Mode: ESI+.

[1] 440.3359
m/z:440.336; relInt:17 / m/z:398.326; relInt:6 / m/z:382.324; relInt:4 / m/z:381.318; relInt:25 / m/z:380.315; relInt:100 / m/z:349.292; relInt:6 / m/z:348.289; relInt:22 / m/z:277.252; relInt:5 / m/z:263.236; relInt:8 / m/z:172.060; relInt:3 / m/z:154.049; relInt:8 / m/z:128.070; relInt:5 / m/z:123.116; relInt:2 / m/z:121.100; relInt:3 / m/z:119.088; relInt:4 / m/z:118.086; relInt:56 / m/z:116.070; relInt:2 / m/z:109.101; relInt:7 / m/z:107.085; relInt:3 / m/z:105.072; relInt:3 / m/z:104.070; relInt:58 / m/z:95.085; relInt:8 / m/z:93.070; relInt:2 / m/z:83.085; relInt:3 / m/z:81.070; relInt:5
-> Tentative composition C25H46NO5+. RT = 15.6 min.
Assigned peaks: 81.070 C6H9+; 95.085 C7H11+; 104.070 C4H10NO2+; 109.101 C8H13+; 118.086 C5H12NO2+; 128.070 C6H10NO2+; 154.049 C7H8NO3+; 263.236 C18H31O+; 277.252 C19H33O+; 348.289 C22H38NO2+ loss of C3H8O3; 380.315 C23H42NO3+ loss of C2H4O2; 398.326 C23H44NO4+ loss of C2H2O; 440.336 C25H46NO5+ precursor

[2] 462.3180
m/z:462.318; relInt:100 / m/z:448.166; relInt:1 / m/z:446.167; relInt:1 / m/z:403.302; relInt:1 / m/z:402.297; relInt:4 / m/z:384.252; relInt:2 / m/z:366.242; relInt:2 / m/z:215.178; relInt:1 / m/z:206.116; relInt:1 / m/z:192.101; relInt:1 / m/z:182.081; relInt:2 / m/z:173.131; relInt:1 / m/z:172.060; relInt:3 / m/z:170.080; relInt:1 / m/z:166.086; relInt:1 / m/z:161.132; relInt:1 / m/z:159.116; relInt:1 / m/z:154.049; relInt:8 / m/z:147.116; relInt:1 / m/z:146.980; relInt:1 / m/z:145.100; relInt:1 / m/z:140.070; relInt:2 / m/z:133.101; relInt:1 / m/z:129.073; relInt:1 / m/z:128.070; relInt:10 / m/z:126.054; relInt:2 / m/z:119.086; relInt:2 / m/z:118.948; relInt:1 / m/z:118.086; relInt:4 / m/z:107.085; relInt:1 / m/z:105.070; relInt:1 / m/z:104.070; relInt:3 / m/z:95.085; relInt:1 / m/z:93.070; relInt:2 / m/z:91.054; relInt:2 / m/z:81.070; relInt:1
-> Tentative composition C25H45NNaO5+. This ion alone may not settle the call. RT = 15.5 min.
Assigned peaks: 81.070 C6H9+; 91.054 C7H7+; 93.070 C7H9+; 95.085 C7H11+; 104.070 C4H10NO2+; 105.070 C8H9+; 107.085 C8H11+; 118.086 C5H12NO2+; 119.086 C9H11+; 126.054 C6H8NO2+; 128.070 C6H10NO2+; 133.101 C10H13+; 140.070 C7H10NO2+; 145.100 C11H13+; 147.116 C11H15+; 154.049 C7H8NO3+; 159.116 C12H15+; 161.132 C12H17+; 166.086 C9H12NO2+; 170.080 C8H12NO3+; 172.060 C7H10NO4+; 173.131 C13H17+; 182.081 C9H12NO3+; 192.101 C11H14NO2+; 206.116 C12H16NO2+; 215.178 C16H23+; 402.297 C23H41NNaO3+ loss of C2H4O2; 462.318 C25H45NNaO5+ precursor

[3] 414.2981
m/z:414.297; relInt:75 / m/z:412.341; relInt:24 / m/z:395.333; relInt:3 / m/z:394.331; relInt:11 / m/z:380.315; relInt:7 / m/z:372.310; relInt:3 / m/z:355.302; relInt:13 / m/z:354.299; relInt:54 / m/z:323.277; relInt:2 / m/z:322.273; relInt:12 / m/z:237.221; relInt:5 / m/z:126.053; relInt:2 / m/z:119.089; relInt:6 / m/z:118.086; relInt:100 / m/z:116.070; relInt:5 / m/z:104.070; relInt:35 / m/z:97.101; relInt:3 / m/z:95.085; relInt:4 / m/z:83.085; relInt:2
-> Tentative composition C26H40NO3+. RT = 15.2 min.
Assigned peaks: 95.085 C7H11+; 104.070 C4H10NO2+; 116.070 C5H10NO2+; 118.086 C5H12NO2+; 237.221 C16H29O+; 322.273 C20H36NO2+ loss of C6H4O; 414.297 C26H40NO3+ precursor

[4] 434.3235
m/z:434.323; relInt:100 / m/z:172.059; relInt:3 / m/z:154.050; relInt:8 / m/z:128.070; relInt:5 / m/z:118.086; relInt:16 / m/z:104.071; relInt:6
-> Likely formula C24H45NO4 ([M+Na]+, ion C24H45NNaO4+). This ion alone may not settle the call. RT = 15.1 min.
Assigned peaks: 104.071 C4H10NO2+; 118.086 C5H12NO2+; 128.070 C6H10NO2+; 154.050 C7H8NO3+; 172.059 C7H10NO4+; 434.323 C24H45NNaO4+ precursor

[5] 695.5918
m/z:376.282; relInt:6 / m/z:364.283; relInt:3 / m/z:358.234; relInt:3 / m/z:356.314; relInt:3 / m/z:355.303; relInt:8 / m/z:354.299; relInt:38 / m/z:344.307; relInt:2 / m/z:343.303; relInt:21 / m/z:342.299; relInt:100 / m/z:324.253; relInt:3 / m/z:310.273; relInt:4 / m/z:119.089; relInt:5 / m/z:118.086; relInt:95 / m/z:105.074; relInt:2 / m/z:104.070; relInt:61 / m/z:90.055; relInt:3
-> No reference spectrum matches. No confident formula. Small ions: 118.086 C5H12NO2+, 104.070 C4H10NO2+. RT = 15.1 min

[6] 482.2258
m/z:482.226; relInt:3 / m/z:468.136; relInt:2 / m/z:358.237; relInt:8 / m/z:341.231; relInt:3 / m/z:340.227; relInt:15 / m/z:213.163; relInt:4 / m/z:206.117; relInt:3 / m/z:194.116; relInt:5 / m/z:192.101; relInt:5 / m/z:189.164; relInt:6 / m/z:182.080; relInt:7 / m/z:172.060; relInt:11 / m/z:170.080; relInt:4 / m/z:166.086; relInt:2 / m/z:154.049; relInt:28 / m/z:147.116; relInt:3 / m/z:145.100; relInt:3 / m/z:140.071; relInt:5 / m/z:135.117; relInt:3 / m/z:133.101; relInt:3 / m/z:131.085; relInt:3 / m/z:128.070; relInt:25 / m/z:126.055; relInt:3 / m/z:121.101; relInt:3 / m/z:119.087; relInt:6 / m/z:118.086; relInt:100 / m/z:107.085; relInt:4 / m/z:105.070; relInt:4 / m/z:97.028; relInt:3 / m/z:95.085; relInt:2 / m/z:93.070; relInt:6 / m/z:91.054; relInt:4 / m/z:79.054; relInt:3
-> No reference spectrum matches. No confident formula. Small ions: 118.086 C5H12NO2+, 93.070 C7H9+. RT = 15.2 min

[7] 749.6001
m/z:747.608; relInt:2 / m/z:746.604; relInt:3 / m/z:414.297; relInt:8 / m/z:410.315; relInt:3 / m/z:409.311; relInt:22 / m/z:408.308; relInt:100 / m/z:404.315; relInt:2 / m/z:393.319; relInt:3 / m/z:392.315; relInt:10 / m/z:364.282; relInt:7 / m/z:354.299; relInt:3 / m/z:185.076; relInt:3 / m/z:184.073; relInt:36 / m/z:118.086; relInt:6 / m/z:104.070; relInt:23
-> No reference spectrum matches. No confident formula. Small ions: 118.086 C5H12NO2+, 104.070 C4H10NO2+. RT = 15.2 min

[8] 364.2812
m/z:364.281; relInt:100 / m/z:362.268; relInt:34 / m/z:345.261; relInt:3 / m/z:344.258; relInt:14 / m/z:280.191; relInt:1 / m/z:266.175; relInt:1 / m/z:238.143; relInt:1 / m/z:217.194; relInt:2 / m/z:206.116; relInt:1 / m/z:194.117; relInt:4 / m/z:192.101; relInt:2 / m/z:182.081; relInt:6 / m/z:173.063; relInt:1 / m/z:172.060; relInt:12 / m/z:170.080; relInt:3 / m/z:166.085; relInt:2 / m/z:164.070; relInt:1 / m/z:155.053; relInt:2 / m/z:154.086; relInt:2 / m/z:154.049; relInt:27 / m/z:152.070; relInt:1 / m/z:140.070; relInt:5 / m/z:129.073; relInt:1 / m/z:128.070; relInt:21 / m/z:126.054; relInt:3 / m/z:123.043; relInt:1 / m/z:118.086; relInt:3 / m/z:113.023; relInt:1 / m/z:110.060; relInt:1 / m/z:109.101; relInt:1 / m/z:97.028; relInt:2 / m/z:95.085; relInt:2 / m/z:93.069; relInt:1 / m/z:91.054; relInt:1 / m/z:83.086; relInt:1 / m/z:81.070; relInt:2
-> Tentative composition C20H39NNaO3+. This ion alone may not settle the call. RT = 15.4 min

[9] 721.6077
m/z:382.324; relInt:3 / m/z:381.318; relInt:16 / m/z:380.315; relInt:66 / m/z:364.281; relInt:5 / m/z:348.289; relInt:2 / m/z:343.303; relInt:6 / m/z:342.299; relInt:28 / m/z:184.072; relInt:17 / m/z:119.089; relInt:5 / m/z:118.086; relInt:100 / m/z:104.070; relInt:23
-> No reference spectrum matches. No confident formula. Small ions: 118.086 C5H12NO2+, 104.070 C4H10NO2+. RT = 15.3 min

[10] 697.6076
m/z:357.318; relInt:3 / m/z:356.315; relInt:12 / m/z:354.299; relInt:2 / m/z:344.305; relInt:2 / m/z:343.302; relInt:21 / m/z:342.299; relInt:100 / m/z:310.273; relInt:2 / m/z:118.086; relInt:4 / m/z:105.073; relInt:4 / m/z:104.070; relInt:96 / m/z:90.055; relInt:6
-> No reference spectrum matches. Candidate ion formulas, none certain: C41H81N2O6+, score 0.65. Assuming C41H81N2O6+: fragments: 356.315 C21H42NO3+, 342.299 C20H40NO3+, 104.070 C4H10NO2+, 90.055 C3H8NO2+. RT = 15.4 min

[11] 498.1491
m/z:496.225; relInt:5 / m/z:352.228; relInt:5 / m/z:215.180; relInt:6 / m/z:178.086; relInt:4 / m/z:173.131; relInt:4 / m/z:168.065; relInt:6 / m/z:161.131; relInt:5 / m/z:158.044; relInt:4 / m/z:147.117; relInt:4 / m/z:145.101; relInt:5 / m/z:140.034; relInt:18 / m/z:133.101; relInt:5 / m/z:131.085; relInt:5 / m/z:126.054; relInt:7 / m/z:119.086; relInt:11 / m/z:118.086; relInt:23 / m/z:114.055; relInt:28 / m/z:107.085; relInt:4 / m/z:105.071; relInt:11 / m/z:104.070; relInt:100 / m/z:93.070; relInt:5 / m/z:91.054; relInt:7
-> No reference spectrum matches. Candidate ion formulas, none certain: C24H24N3O9+, score 0.16. Small ions: 168.065 C8H10NO3+, 145.101 C11H13+, 140.034 C6H6NO3+, 133.101 C10H13+, 131.085 C10H11+, 119.086 C9H11+, 118.086 C5H12NO2+, 114.055 C5H8NO2+, 104.070 C4H10NO2+, 93.070 C7H9+, 91.054 C7H7+. RT = 15.1 min

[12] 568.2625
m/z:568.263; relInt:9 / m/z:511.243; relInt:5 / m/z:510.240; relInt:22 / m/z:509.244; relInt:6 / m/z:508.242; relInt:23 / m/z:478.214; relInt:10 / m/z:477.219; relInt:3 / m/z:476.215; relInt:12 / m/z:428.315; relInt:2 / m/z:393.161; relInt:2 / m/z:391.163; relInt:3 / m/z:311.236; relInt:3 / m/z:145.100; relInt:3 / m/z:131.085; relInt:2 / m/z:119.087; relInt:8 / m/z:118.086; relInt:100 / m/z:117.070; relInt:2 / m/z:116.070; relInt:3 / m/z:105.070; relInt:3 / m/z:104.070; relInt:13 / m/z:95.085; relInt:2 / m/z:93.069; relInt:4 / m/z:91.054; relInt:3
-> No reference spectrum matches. No confident formula. Losses from the precursor: C2H4O2 to 508.242. Small ions: 118.086 C5H12NO2+, 104.070 C4H10NO2+. RT = 15.6 min

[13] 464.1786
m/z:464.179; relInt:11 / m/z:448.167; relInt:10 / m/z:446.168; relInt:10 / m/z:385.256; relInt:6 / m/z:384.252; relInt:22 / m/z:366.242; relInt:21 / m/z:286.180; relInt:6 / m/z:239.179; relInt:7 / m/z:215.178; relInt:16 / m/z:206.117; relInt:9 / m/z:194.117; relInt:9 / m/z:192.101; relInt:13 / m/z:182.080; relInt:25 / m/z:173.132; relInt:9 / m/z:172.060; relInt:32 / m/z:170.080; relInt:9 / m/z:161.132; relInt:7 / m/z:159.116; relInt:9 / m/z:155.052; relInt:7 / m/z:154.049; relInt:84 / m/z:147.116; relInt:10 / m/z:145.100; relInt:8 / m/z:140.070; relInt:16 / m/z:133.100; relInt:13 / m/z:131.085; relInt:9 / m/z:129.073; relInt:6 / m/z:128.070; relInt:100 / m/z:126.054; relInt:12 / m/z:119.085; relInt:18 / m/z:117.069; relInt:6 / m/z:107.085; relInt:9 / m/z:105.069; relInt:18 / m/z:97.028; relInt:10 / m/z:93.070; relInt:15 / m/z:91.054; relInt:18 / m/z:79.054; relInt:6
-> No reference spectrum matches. Candidate ion formulas, none certain: C16H34NO12S+, score 0.20. Losses from the precursor: H2O to 446.168. Small ions: 173.132 C13H17+, 161.132 C12H17+, 159.116 C12H15+, 147.116 C11H15+, 145.100 C11H13+, 133.100 C10H13+, 131.085 C10H11+, 119.085 C9H11+, 117.069 C9H9+, 107.085 C8H11+, 105.069 C8H9+, 93.070 C7H9+, 91.054 C7H7+, 79.054 C6H7+. Commonly read as 91.054 (benzyl or tropylium), though other structures fit. RT = 15.2 min

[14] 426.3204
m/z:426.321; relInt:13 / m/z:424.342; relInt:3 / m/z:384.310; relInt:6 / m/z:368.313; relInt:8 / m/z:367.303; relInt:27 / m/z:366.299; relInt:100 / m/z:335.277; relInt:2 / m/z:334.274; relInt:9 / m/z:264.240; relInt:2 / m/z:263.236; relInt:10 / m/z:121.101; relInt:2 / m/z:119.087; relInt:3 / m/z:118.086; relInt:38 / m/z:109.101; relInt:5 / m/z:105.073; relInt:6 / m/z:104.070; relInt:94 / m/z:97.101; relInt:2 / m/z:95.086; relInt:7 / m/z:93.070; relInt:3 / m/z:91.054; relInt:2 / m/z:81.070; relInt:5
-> Tentative composition C24H44NO5+. RT = 15.0 min.
Assigned peaks: 81.070 C6H9+; 95.086 C7H11+; 104.070 C4H10NO2+; 109.101 C8H13+; 118.086 C5H12NO2+; 263.236 C18H31O+; 334.274 C21H36NO2+ loss of C3H8O3; 366.299 C22H40NO3+ loss of C2H4O2; 384.310 C22H42NO4+ loss of C2H2O; 426.321 C24H44NO5+ precursor

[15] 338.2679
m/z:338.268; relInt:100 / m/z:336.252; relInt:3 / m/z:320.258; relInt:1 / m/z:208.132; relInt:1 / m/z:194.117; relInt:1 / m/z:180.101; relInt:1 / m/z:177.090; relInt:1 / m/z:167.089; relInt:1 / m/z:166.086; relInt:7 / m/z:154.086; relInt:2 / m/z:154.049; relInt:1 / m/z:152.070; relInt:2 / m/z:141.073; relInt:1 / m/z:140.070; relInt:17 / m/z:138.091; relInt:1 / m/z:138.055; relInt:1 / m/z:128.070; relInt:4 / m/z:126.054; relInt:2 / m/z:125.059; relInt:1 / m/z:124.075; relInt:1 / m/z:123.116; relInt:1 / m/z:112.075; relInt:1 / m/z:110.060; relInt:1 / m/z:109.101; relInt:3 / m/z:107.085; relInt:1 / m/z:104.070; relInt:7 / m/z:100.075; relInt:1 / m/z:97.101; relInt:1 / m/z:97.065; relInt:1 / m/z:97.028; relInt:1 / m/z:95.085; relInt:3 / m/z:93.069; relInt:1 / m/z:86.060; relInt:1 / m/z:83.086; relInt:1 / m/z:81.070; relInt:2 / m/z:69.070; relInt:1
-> [M+H]+ of C20H35NO3; probably CCCCCCCCCCCCCC(=O)c1c(O)c(C)n(C)c1O or a near isomer. RT = 15.5 min.
Assigned peaks: 69.070 C5H9+; 81.070 C6H9+; 95.085 C7H11+; 97.028 C5H5O2+; 97.065 C6H9O+; 97.101 C7H13+; 104.070 C4H10NO2+; 107.085 C8H11+; 109.101 C8H13+; 110.060 C6H8NO+; 112.075 C6H10NO+; 123.116 C9H15+; 124.075 C7H10NO+; 126.054 C6H8NO2+; 128.070 C6H10NO2+; 138.055 C7H8NO2+; 138.091 C8H12NO+; 140.070 C7H10NO2+; 152.070 C8H10NO2+; 154.049 C7H8NO3+; 154.086 C8H12NO2+; 166.086 C9H12NO2+; 177.090 C11H13O2+; 194.117 C11H16NO2+; 208.132 C12H18NO2+; 320.258 C20H34NO2+ loss of H2O; 338.268 C20H36NO3+ precursor
Possible structures for C20H35NO3 [M+H]+ (probability): CCCCCCCCCCCCCC(=O)c1c(O)c(C)n(C)c1O 0.49; 3-(1-hydroxypentadecylidene)-1-methylpyrrolidine-2,4-dione, CCCCCCCCCCCCCCC(O)=C1C(=O)CN(C)C1=O 0.06; not listed 0.45

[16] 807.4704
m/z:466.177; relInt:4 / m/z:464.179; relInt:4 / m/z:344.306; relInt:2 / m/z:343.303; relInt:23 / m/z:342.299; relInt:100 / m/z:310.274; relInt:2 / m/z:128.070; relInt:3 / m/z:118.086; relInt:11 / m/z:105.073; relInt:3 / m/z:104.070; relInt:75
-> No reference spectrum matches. No confident formula. Small ions: 118.086 C5H12NO2+, 104.070 C4H10NO2+. RT = 15.3 min

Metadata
Organism or sample type: Melophlus (sponge)
Setting: Guam
Extract: dichloromethane-methanol (1:1)
Material: frozen sponge tissue
Method: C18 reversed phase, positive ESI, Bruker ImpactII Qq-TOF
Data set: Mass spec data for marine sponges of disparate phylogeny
Keywords: Marine sponge, Natural products
